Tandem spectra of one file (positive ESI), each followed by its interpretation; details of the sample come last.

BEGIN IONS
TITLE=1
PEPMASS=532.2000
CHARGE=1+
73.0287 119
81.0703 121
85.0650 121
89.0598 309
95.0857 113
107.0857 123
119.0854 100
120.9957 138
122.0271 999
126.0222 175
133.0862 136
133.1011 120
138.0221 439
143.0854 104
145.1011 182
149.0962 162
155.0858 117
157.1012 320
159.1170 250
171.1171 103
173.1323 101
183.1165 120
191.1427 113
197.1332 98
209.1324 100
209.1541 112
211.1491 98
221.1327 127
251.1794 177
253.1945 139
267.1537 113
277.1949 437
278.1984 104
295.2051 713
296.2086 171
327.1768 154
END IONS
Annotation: Formula candidates: C27H34NO8S+ (100% of fragment height). If C27H34NO8S+: fragments: 327.1768 C21H27OS+, 295.2051 C21H27O+, 277.1949 C21H25+, 253.1945 C19H25+, 251.1794 C19H23+, 221.1327 C17H17+, 211.1491 C16H19+, 209.1541 C13H21O2+, 209.1324 C16H17+, 197.1332 C15H17+, 191.1427 C13H19O+, 183.1165 C14H15+, 173.1323 C13H17+, 171.1171 C13H15+, 159.1170 C12H15+, 157.1012 C12H13+, 155.0858 C12H11+, 149.0962 C10H13O+, 145.1011 C11H13+, 143.0854 C11H11+, 133.1011 C10H13+, 120.9957 C3H5O3S+, 119.0854 C9H11+, 107.0857 C8H11+, 95.0857 C7H11+, 85.0650 C5H9O+, 81.0703 C6H9+, 73.0287 C3H5O2+. Observed at 2.2 min.

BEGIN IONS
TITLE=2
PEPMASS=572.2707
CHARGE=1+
151.0755 41 C9H11O2+
161.0599 63 C10H9O2+
163.0755 196 C10H11O2+
167.0704 999 C9H11O3+
168.0737 89
177.0911 41 C11H13O2+
179.0704 41 C10H11O3+
181.0497 57 C9H9O4+
181.0859 92 C10H13O3+
193.0860 244 C11H13O3+
233.1174 47 C14H17O3+
355.1543 102
387.1806 76
405.1910 170 C22H29O7+
406.1940 45
END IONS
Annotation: Tentatively Ssioriside, COc1cc(CC(CO)C(COC2OCC(O)C(O)C2O)Cc2cc(OC)c(O)c(OC)c2)cc(OC)c1O or a related isomer (C27H38O12, [M+NH4]+). Likely class: Lignan glycosides. Observed at 2.2 min.
Structure candidates for C27H38O12 [M+NH4]+, most likely first: Ssioriside, COc1cc(CC(CO)C(COC2OCC(O)C(O)C2O)Cc2cc(OC)c(O)c(OC)c2)cc(OC)c1O 0.69; something else 0.31

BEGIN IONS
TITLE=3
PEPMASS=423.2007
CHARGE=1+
107.0492 54 C7H7O+
131.0492 59 C9H7O+
151.0755 41 C9H11O2+
161.0598 72 C10H9O2+
163.0755 178 C10H11O2+
167.0704 999 C9H11O3+
168.0738 99
181.0860 54 C10H13O3+
193.0860 206 C11H13O3+
423.1952 44
END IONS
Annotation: [M+H]+ of C22H30O8; best candidate, uncertain: 5,5'-Dimethoxysecoisolariciresinol, COc1cc(CC(CO)C(CO)Cc2cc(OC)c(O)c(OC)c2)cc(OC)c1O. Likely class: Dibenzylbutane lignans. Observed at 2.2 min.
Structure candidates for C22H30O8 [M+H]+, most likely first: 5,5'-Dimethoxysecoisolariciresinol, COc1cc(CC(CO)C(CO)Cc2cc(OC)c(O)c(OC)c2)cc(OC)c1O 0.56; COc1cc(CC(O)C(O)CC(O)CCc2cc(OC)c(O)c(OC)c2)ccc1O 0.04; something else 0.40

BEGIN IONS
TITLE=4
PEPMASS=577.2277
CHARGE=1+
57.0340 12 C3H5O+
59.0496 12 C3H7O+
73.0288 40 C3H5O2+
85.0287 11 C4H5O2+
87.0442 45 C4H7O2+
89.0599 242 C4H9O2+
95.0493 18 C6H7O+
97.0648 16 C6H9O+
101.0598 31 C5H9O2+
107.0854 13 C8H11+
109.0652 10 C7H9O+
121.1009 11 C9H13+
123.0437 18 C7H7O2+
126.0226 11
131.0856 14 C10H11+
133.0862 122 C6H13O3+
140.0687 11
145.0498 11 C6H9O4+
145.0860 47 C7H13O3+
151.0391 110 C8H7O3+
163.1116 11 C11H15O+
167.0708 12 C9H11O3+
178.1235 14
181.0499 33 C9H9O4+
189.0528 52 C9H10NaO3+
243.0838 40 C9H16NaO6+
261.0433 33
261.1093 11 C13H18NaO4+
267.1560 137 C13H24NaO4+
268.1591 31
309.1670 17 C15H26NaO5+
316.0628 15
333.1308 71 C16H22NaO6+
333.1663 27 C17H26NaO5+
447.3497 15
577.2267 999 C27H38NaO12+ precursor
END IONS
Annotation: Ion formula probably C27H38NaO12+. Observed at 2.2 min.
Structure candidates for C27H38O12 [M+Na]+, most likely first: Ssioriside, COc1cc(CC(CO)C(COC2OCC(O)C(O)C2O)Cc2cc(OC)c(O)c(OC)c2)cc(OC)c1O 0.25; COc1cc(CC(COC2OCC(O)C(O)C2O)Oc2c(OC)cc(CCCO)cc2OC)cc(OC)c1O (in silico) 0.04; something else 0.71

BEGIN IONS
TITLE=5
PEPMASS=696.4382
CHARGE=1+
87.0442 155 C4H7O2+
89.0598 999 C4H9O2+ from *CCOCCO
131.0704 51 C6H11O3+
133.0860 562 C6H13O3+ from *CCOCCOCCO
177.1123 147 C8H17O4+ from *CCOCCOCCOCCO
END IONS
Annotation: [M+NH4]+ of C30H62O16, probably HO-PEG15-OH, OCCOCCOCCOCCOCCOCCOCCOCCOCCOCCOCCOCCOCCOCCOCCO. Likely class: Organooxygen compounds. Observed at 2.2 min.
Structure candidates for C30H62O16 [M+NH4]+, most likely first: HO-PEG15-OH, OCCOCCOCCOCCOCCOCCOCCOCCOCCOCCOCCOCCOCCOCCOCCO 0.89; something else 0.11

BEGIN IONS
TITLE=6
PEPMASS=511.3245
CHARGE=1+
87.0443 67 C4H7O2+
89.0598 288 C4H9O2+
113.0598 60 C6H9O2+
133.0860 140 C6H13O3+
267.1566 999 C13H24NaO4+
268.1599 142
END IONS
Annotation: Ion formula C26H48NaO8+; adduct and structure open. A better scan would help confirm this. Observed at 2.2 min.

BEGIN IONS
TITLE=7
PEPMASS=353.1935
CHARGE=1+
59.0496 25 C3H7O+
81.0701 13 C6H9+
85.0648 10 C5H9O+
87.0441 9 C4H7O2+
89.0598 35 C4H9O2+
93.0697 13 C7H9+
95.0493 12 C6H7O+
95.0857 14 C7H11+
97.0651 12 C6H9O+
99.0440 23 C5H7O2+
99.0806 12 C6H11O+
105.0698 9 C8H9+
107.0855 15 C8H11+
109.0649 20 C7H9O+
111.0438 8 C6H7O2+
111.0805 8 C7H11O+
115.0389 10 C5H7O3+
117.0911 10 C6H13O2+
121.0654 13 C8H9O+
123.0806 16 C8H11O+
125.0597 9 C7H9O2+
125.0961 18 C8H13O+
133.1012 9 C10H13+
135.0802 13 C9H11O+
137.0961 9 C9H13O+
149.0965 10 C10H13O+
153.0915 12 C9H13O2+
165.0910 9 C10H13O2+
173.0813 13 C8H13O4+
291.1924 9 C16H28NaO3+ (loss of CH2O3)
293.1721 14 C15H26NaO4+ (loss of C2H4O2)
295.1500 8
317.1743 10
335.1468 10
335.1834 20 C17H28NaO5+ (loss of H2O)
353.1938 999 C17H30NaO6+ precursor
END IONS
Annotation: Ion formula probably C17H30NaO6+. Observed at 2.2 min.

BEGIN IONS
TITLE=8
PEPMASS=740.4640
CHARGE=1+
87.0442 173 C4H7O2+
89.0598 999 C4H9O2+ from *CCOCCO
90.0631 40
131.0705 45 C6H11O3+
133.0860 537 C6H13O3+ from *CCOCCOCCO
177.1123 125 C8H17O4+ from *CCOCCOCCOCCO
END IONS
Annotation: [M+NH4]+ of C32H66O17, probably HO-PEG16-OH, OCCOCCOCCOCCOCCOCCOCCOCCOCCOCCOCCOCCOCCOCCOCCOCCO. Likely class: Organooxygen compounds. Observed at 2.2 min.
Structure candidates for C32H66O17 [M+NH4]+, most likely first: HO-PEG16-OH, OCCOCCOCCOCCOCCOCCOCCOCCOCCOCCOCCOCCOCCOCCOCCOCCO 0.84; something else 0.16

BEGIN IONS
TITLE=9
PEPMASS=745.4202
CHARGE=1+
53.0361 45
81.0334 61 C5H5O+
87.0441 126 C4H7O2+
89.0598 317 C4H9O2+
108.1371 61
133.0861 242 C6H13O3+
140.0683 63
181.0507 93 C9H9O4+
247.1018 59
338.0104 76
365.9120 64
525.7640 67
661.6077 82
695.8170 88
703.3768 64 C29H60NaO17+ (loss of C3H6)
745.4229 999 C32H66NaO17+ precursor
END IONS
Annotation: [M+Na]+ of C32H66O17; best candidate, uncertain: HO-PEG16-OH, OCCOCCOCCOCCOCCOCCOCCOCCOCCOCCOCCOCCOCCOCCOCCOCCO. A better scan would help confirm this. Observed at 2.3 min.
Structure candidates for C32H66O17 [M+Na]+, most likely first: HO-PEG16-OH, OCCOCCOCCOCCOCCOCCOCCOCCOCCOCCOCCOCCOCCOCCOCCOCCO 0.57; CCOC(O)COCCOCCOCCOCCOCCOCCOCCOCCOCCOCCOCCOCCOCCOCCO 0.04; something else 0.39

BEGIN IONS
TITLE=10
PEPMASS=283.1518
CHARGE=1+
71.0495 227 C4H7O+
81.0701 118 C6H9+
83.0493 106 C5H7O+
89.0598 319 C4H9O2+
93.0700 133 C7H9+
95.0493 154 C6H7O+
95.0856 145 C7H11+
97.0649 130 C6H9O+
99.0441 999 C5H7O2+
101.0598 148 C5H9O2+
105.0336 343 C7H5O+
107.0856 153 C8H11+
109.0648 147 C7H9O+
111.0806 102 C7H11O+
119.0856 99 C9H11+
121.1012 121 C9H13+
123.0804 146 C8H11O+
125.0598 120 C7H9O2+
127.0756 106 C7H11O2+
133.0859 150 C6H13O3+
135.0805 203 C9H11O+
137.0962 145 C9H13O+
145.1013 101 C11H13+
149.0598 233 C9H9O2+
149.0963 127 C10H13O+
163.1117 95 C11H15O+
165.0912 230 C10H13O2+
167.1066 105 C10H15O2+
181.0859 94 C10H13O3+
183.1018 364 C10H15O3+
205.1226 126 C13H17O2+ (loss of H7NaO3)
207.1017 185
223.1328 139 C13H19O3+ (loss of H5NaO2)
247.1328 180
265.1431 297
283.1515 970 C13H24NaO5+ precursor
END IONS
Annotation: Ion formula probably C13H24NaO5+. This spectrum alone may not be enough to confirm it. Observed at 2.3 min.

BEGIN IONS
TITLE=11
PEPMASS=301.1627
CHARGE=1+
81.0701 42 C6H9+
93.0699 57 C7H9+
95.0856 59 C7H11+
99.0441 218 C5H7O2+
101.0598 92 C5H9O2+
107.0492 46 C7H7O+
107.0856 70 C8H11+
109.0649 53 C7H9O+
111.0805 41 C7H11O+
119.0856 42 C9H11+
121.1012 117 C9H13+
123.0804 77 C8H11O+
125.0597 47 C7H9O2+
127.0754 65 C7H11O2+
139.0755 41 C8H11O2+
139.1118 74 C9H15O+
141.0910 40 C8H13O2+
145.1012 42 C11H13+
149.0962 103 C10H13O+
155.1068 54 C9H15O2+
163.1119 69 C11H15O+
165.0912 71 C10H13O2+
167.1068 244 C10H15O2+
183.1017 183 C10H15O3+
185.1179 55 C10H17O3+
189.1275 56 C13H17O+
191.1066 96 C12H15O2+
197.1172 41 C11H17O3+
207.1381 54 C13H19O2+ (loss of C2H6O4)
209.1173 754 C12H17O3+ (loss of C3H8O3)
231.1381 76
245.1384 45 C12H21O5+ (loss of C3H4O)
247.1329 48 C15H19O3+ (loss of 3 H2O)
249.1485 256
265.1434 64 C15H21O4+ (loss of 2 H2O)
267.1589 999
END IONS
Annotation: Ion formula C15H25O6+; adduct and structure open. Observed at 2.3 min.

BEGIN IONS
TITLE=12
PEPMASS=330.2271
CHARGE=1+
71.0495 42 C4H7O+
81.0701 42 C6H9+
93.0700 43 C7H9+
95.0493 45 C6H7O+
95.0856 51 C7H11+
97.0649 56 C6H9O+
99.0441 85 C5H7O2+
107.0856 59 C8H11+
109.0649 86 C7H9O+
111.0807 49 C7H11O+
121.1013 60 C9H13+
123.0804 63 C8H11O+
125.0598 70 C7H9O2+
125.0962 42 C8H13O+
127.0755 43 C7H11O2+
141.0911 47 C8H13O2+
149.0961 50 C10H13O+
151.0755 49 C9H11O2+
167.1068 127 C10H15O2+
167.1432 49 C11H19O+
183.1015 40 C10H15O3+
191.1067 64
209.1173 468
210.1207 70
231.1385 52 C15H19O2+ (loss of C2H13NO3)
249.1486 168 C15H21O3+ (loss of C2H11NO2)
267.1589 999 C15H23O4+ (loss of C2H9NO)
268.1624 173
277.1432 45
295.1543 51
330.2279 171 C17H32NO5+ precursor
END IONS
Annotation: C17H32NO5+; most likely C17H28O5 as [M+NH4]+. No structure assigned. Observed at 2.3 min.
Structure candidates for C17H28O5 [M+NH4]+, most likely first: Arteether, CCOC1OC2OC3(C)CCC4C(C)CCC(C1C)C24OO3 0.23; something else 0.77

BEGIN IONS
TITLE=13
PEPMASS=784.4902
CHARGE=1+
87.0442 202 C4H7O2+
89.0598 999 C4H9O2+ from *CCOCCO
131.0704 45 C6H11O3+
133.0860 575 C6H13O3+ from *CCOCCOCCO
177.1123 130 C8H17O4+ from *CCOCCOCCOCCO
END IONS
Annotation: [M+NH4]+ of C34H70O18, probably HO-PEG17-OH, OCCOCCOCCOCCOCCOCCOCCOCCOCCOCCOCCOCCOCCOCCOCCOCCOCCO. Likely class: Organooxygen compounds. Observed at 2.3 min.
Structure candidates for C34H70O18 [M+NH4]+, most likely first: HO-PEG17-OH, OCCOCCOCCOCCOCCOCCOCCOCCOCCOCCOCCOCCOCCOCCOCCOCCOCCO 0.87; something else 0.13

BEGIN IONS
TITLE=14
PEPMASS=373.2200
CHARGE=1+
69.0702 85 C5H9+
74.0967 94
81.0702 86 C6H9+
83.0494 104 C5H7O+
85.0285 71 C4H5O2+
93.0700 71 C7H9+
95.0492 75 C6H7O+
95.0856 231 C7H11+
99.0442 127 C5H7O2+
107.0856 160 C8H11+
109.0650 120 C7H9O+
109.1013 799 C8H13+
111.0805 72 C7H11O+
119.0856 393 C9H11+
121.1013 132 C9H13+
123.0805 175 C8H11O+
123.1168 69 C9H15+
125.0963 85 C8H13O+
127.0755 82 C7H11O2+
133.1012 207 C10H13+
135.1169 999 C10H15+
136.1202 107
137.0962 180 C9H13O+
149.1326 72 C11H17+
151.1120 86 C10H15O+
151.1482 125 C11H19+
175.1483 539 C13H19+
176.1515 86
183.1015 71 C10H15O3+
193.1588 674 C13H21O+
194.1623 93
211.1694 837 C13H23O2+
212.1727 124
293.1740 78 C17H25O4+ (loss of C2H8O3)
303.1588 67 C18H23O4+ (loss of CH10O3)
321.1697 97 C18H25O5+ (loss of CH8O2)
END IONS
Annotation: C19H33O7+; most likely C19H32O7 as [M+H]+. No structure assigned. Likely class: Fatty Acyls. Observed at 2.3 min.
Structure candidates for C19H32O7 [M+H]+, most likely first: CC1=CC(=O)CC(C)(C)C1CCC(C)OC1OC(CO)C(O)C(O)C1O 0.12; something else 0.88

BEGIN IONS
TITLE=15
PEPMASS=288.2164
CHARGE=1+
71.0495 196 C4H7O+
81.0701 262 C6H9+
93.0699 214 C7H9+
95.0856 201 C7H11+
97.0649 237 C6H9O+
99.0442 251 C5H7O2+
101.0599 172 C5H9O2+
107.0856 281 C8H11+
109.0650 219 C7H9O+
111.0805 404 C7H11O+
119.0857 174 C9H11+
121.1014 252 C9H13+
123.0805 192 C8H11O+
125.0598 663 C7H9O2+
125.0962 214 C8H13O+
126.0631 532
127.0753 321 C7H11O2+
131.0856 199 C10H11+
137.0962 175 C9H13O+
141.0912 167 C8H13O2+
143.1068 216 C8H15O2+
147.1169 205 C11H15+
149.0963 602 C10H13O+
165.0911 166
167.1069 326
207.1384 353 C13H19O2+ (loss of C2H11NO2)
209.1174 385
210.1210 512
213.1122 533
225.1488 389 C13H21O3+ (loss of C2H9NO)
235.1334 346
252.1314 840
253.1438 712
269.1386 210
270.1417 999
288.2172 223 C15H30NO4+ precursor
END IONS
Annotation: Ion formula C15H30NO4+; adduct and structure open. A better scan would help confirm this. Observed at 2.3 min.

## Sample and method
Organism or sample type: Homo sapiens
Mass spectrometer: Q Exactive
This injection: time: day 5; material: feces; extract: ethanol-water (9:1); method: C18 reverse phase, positive ESI, Q Exactive
